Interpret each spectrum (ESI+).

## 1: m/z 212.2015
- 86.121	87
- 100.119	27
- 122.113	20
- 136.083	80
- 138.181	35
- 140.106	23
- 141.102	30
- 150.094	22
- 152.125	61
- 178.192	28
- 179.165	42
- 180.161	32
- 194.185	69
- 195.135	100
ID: Tentative composition C13H26NO+. Much of the strong signal is not assigned to this ion. Retention time: 44 s.

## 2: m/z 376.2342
- 99.083	10
- 113.049	7
- 164.126	7
- 246.087	9
- 302.145	7
- 313.231	22
- 316.249	12
- 331.144	22
- 332.158	8
- 333.893	8
- 341.239	8
- 348.216	8
- 358.223	100 = C18H32NO6+ loss of H2O
- 359.172	41
ID: Tentative composition C18H34NO7+. (p = 0.57). Retention time: 44 s.

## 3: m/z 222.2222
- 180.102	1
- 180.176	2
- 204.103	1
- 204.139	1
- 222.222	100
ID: Tentative composition C15H28N+. This scan alone may not settle the call. Retention time: 46 s.

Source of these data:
Organism or sample type: Homo sapiens
Instrument: LTQ Orbitrap Velos
Preparation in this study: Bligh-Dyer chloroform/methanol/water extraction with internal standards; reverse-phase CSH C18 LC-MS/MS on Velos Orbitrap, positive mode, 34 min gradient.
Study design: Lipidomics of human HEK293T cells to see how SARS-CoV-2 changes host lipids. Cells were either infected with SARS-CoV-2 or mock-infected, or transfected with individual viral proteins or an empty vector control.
Strain: HEK293T-ACE2
Treatment: mock infection
Material: cells
Time: 24 h
Study: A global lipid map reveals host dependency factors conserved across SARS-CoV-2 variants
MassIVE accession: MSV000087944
